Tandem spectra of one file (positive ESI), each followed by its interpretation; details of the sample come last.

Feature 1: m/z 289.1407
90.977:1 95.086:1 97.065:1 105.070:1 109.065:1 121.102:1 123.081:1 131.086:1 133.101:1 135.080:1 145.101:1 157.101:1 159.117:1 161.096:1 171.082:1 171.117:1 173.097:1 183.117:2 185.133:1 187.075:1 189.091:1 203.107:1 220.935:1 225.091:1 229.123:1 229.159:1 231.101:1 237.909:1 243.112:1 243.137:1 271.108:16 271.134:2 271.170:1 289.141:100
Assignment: Tentative composition C15H22NaO4+. RT 5.7 min.

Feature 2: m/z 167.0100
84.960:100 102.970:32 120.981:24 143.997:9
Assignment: Likely calcium adduct ion: CaC3H8N2O2Na+. (p = 0.86). RT 5.7 min.

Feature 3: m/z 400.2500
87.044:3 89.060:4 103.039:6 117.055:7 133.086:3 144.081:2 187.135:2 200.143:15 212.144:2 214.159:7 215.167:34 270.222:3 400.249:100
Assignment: Tentative composition C24H34NO4+. (p = 0.77). RT 5.7 min.
Annotated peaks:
  87.044 C4H7O2+
  103.039 C4H7O3+
  117.055 C5H9O3+
  144.081 C10H10N+
  200.143 C14H18N+
  212.144 C15H18N+ (C9H16O4 lost)
  214.159 C15H20N+ (C9H14O4 lost)
  215.167 C15H21N+•
  270.222 C19H28N+ (C5H6O4 lost)
  400.249 C24H34NO4+ (precursor)

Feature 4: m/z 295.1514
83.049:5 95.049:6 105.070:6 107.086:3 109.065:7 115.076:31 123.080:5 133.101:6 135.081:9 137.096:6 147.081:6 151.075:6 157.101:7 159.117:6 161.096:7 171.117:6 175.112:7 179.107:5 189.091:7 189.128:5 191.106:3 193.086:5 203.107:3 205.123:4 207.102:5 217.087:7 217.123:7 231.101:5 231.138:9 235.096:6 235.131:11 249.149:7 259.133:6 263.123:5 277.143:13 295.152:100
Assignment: Tentatively Puromycin aminonucleoside, CN(C)c1ncnc2c1ncn2C1OC(CO)C(N)C1O (C12H18N6O3, [M+H]+). This spectrum alone may not be enough to confirm it. (p = 0.52). RT 5.7 min.
Possible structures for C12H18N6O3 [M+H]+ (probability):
  0.52 Puromycin aminonucleoside, CN(C)c1ncnc2c1ncn2C1OC(CO)C(N)C1O
  0.03 CN(C)c1ncnc2c1ncn2C1OC(CO)C(O)C1N
  0.45 not listed
Annotated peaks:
  83.049 C5H7O+
  95.049 C6H7O+
  105.070 C8H9+ (C4H10N6O3 lost)
  107.086 C8H11+ (C4H8N6O3 lost)
  109.065 C7H9O+ (C5H10N6O2 lost)
  115.076 C6H11O2+ (C6H8N6O lost)
  123.080 C8H11O+ (C4H8N6O2 lost)
  235.096 C11H13N3O3+•
  235.131 C10H15N6O+ (C2H4O2 lost)
  295.152 C12H19N6O3+ (precursor)

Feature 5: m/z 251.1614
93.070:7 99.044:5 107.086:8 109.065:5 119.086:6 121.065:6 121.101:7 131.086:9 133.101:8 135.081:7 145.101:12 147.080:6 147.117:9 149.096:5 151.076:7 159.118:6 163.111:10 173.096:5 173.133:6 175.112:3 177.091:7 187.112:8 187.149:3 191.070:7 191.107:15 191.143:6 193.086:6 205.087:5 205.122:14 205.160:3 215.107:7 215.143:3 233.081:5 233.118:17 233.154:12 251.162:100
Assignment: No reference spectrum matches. Formula: undetermined. Small ions: 99.044 C5H7O2+. RT 5.7 min.

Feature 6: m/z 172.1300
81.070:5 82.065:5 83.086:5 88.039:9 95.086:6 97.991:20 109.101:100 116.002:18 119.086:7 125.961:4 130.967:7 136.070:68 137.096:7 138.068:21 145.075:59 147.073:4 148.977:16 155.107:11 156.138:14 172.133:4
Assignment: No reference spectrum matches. Formula: undetermined. RT 5.8 min.

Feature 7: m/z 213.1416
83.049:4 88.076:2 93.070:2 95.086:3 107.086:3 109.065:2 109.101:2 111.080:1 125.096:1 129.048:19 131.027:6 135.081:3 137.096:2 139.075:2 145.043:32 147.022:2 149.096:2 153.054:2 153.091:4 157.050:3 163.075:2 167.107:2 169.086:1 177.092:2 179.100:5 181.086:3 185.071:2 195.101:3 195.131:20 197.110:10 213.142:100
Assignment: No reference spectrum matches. Formula: undetermined. Neutral losses: H2O to 195.131. Small ions: 109.101 C8H13+, 107.086 C8H11+, 95.086 C7H11+, 93.070 C7H9+. RT 5.8 min.

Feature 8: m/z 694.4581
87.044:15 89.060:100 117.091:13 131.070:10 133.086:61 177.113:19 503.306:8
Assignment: Ion C31H68NO15+, likely [M+NH4]+ of C31H64O15; structure open. Class: Organooxygen compounds. (p = 0.84). RT 5.8 min.
Annotated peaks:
  87.044 C4H7O2+
  89.060 C4H9O2+
  117.091 C6H13O2+
  131.070 C6H11O3+
  133.086 C6H13O3+
  177.113 C8H17O4+
  503.306 C22H47O12+ (C9H21NO3 lost)

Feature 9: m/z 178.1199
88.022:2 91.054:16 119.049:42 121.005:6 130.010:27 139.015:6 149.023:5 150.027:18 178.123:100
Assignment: The ion is C11H16NO+. RT 5.8 min.

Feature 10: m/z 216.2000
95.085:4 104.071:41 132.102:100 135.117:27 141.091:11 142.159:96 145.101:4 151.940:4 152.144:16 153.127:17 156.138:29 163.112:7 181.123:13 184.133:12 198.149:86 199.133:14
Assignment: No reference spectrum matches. Formula: undetermined. RT 5.8 min.

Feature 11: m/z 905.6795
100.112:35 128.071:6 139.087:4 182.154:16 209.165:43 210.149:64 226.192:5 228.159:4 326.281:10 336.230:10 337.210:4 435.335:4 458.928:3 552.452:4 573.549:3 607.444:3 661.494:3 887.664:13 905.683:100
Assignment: Ion C48H89N8O8+, likely [M+H]+ of C48H88N8O8; structure open. (p = 0.77). RT 5.8 min.
Possible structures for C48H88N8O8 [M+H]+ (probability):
  0.43 O=C1CCCCC(=O)NCCCCCCNC(=O)CCCCC(=O)NCCCCCCNC(=O)CCCCC(=O)NCCCCCCNC(=O)CCCCC(=O)NCCCCCCN1
  0.57 not listed
Annotated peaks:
  100.112 C6H14N+
  128.071 C6H10NO2+
  139.087 C7H11N2O+
  182.154 C11H20NO+
  209.165 C12H21N2O+
  210.149 C12H20NO2+
  226.192 C12H24N3O+
  228.159 C12H22NO3+
  326.281 C18H36N3O2+
  552.452 C35H58N3O2+
  607.444 C33H59N4O6+
  905.683 C48H89N8O8+ (precursor)

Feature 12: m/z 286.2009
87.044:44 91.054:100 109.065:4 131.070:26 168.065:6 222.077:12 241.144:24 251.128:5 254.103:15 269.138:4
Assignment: Tentative composition C15H28NO4+. (p = 0.51). RT 5.9 min.
Annotated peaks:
  87.044 C4H7O2+ (C11H21NO2 lost)
  91.054 C7H7+ (C8H21NO4 lost)
  109.065 C7H9O+ (C8H19NO3 lost)
  131.070 C6H11O3+ (C9H17NO lost)
  241.144 C13H21O4+ (C2H7N lost)

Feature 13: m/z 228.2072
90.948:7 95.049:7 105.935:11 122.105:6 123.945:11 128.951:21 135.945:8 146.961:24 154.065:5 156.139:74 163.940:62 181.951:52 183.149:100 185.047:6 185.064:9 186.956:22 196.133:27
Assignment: Tentative composition C12H26N3O+. This scan alone may not settle the call. RT 5.9 min.

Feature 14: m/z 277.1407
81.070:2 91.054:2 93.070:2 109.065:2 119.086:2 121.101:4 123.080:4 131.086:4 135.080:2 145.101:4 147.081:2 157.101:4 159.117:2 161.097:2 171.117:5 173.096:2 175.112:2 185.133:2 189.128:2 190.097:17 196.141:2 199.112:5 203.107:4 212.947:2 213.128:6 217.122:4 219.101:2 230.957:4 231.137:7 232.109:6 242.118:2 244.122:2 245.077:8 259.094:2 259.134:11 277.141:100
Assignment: Tentative composition C14H22NaO4+. This scan alone may not settle the call. (p = 0.86). RT 5.9 min.
Annotated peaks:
  81.070 C6H9+ (C8H13NaO4 lost)
  91.054 C7H7+ (C7H15NaO4 lost)
  93.070 C7H9+ (C7H13NaO4 lost)
  109.065 C7H9O+ (C7H13NaO3 lost)
  119.086 C9H11+ (C5H11NaO4 lost)
  121.101 C9H13+ (C5H9NaO4 lost)
  123.080 C8H11O+ (C6H11NaO3 lost)
  131.086 C10H11+ (C4H11NaO4 lost)
  135.080 C9H11O+ (C5H11NaO3 lost)
  145.101 C11H13+ (C3H9NaO4 lost)
  147.081 C10H11O+ (C4H11NaO3 lost)
  157.101 C12H13+ (C2H9NaO4 lost)
  159.117 C12H15+ (C2H7NaO4 lost)
  161.097 C11H13O+ (C3H9NaO3 lost)
  171.117 C13H15+ (CH7NaO4 lost)
  173.096 C12H13O+ (C2H9NaO3 lost)
  175.112 C12H15O+ (C2H7NaO3 lost)
  185.133 C14H17+ (H5NaO4 lost)
  189.128 C13H17O+ (CH5NaO3 lost)
  199.112 C14H15O+ (H7NaO3 lost)
  203.107 C13H15O2+ (CH7NaO2 lost)
  217.122 C14H17O2+ (H5NaO2 lost)
  277.141 C14H22NaO4+ (precursor)

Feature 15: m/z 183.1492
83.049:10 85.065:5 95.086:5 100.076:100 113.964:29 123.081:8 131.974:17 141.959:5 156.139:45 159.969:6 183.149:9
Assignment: Ion C10H19N2O+, likely [M+H]+ of C10H18N2O; structure open. (p = 0.80). RT 6.0 min.
Annotated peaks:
  83.049 C5H7O+ (C5H12N2 lost)
  85.065 C5H9O+ (C5H10N2 lost)
  95.086 C7H11+ (C3H8N2O lost)
  100.076 C5H10NO+ (C5H9N lost)
  123.081 C8H11O+ (C2H8N2 lost)
  156.139 C9H18NO+ (HCN lost)
  183.149 C10H19N2O+ (precursor)

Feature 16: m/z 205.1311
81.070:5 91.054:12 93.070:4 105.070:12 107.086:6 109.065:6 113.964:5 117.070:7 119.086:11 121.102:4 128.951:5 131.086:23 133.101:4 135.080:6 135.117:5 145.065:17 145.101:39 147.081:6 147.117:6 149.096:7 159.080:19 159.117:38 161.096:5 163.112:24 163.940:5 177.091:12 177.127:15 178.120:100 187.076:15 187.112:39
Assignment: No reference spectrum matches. Formula: undetermined. Neutral losses: HCN to 178.120. Small ions: 109.065 C7H9O+, 107.086 C8H11+. RT 6.0 min.

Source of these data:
Source: Pseudo-nitzschia delicatissima
Instrument: Q-Exactive
Preparation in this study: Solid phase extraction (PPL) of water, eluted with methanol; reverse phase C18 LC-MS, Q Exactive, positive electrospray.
Material: culture dissolved organic matter
Extract: filtered (DOM)
Study: Pseudonitzschia Metabolomes
